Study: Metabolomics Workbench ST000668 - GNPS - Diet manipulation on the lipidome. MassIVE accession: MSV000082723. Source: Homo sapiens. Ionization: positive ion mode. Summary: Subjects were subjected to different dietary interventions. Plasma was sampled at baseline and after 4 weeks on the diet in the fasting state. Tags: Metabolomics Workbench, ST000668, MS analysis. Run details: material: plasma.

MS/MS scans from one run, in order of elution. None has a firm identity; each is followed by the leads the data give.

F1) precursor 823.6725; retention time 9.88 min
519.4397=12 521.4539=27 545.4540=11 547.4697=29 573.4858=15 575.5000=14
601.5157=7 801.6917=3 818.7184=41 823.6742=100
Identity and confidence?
Tentative composition C51H92NaO6+. A better scan would help confirm this. (p = 0.74)

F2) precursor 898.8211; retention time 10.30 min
261.2206=4 [C18H29O+] 263.2360=4 [C18H31O+] 339.2889=6 [C21H39O3+] 537.4856=5 [C34H65O4+] 549.4854=11 [C35H65O4+] 561.4852=7 [C36H65O4+]
575.5010=51 [C37H67O4+] 577.5156=25 [C37H69O4+] 597.4852=5 599.4991=100 [C39H67O4+] 601.5144=100 [C39H69O4+] 603.5311=49 [C39H71O4+]
625.5159=51 627.5322=9 [C41H71O4+] 834.7496=13 [C56H98O4+•] 863.7458=12 881.7538=93 895.8974=7
Best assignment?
Tentative composition C58H108NO5+. This ion alone may not settle the call. (p = 0.53)

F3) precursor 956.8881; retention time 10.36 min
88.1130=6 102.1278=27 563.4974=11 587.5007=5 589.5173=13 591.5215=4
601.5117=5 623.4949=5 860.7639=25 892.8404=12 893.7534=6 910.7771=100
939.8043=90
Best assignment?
Fragments with one fitting formula: 102.1278 C6H16N+, 88.1130 C5H14N+.
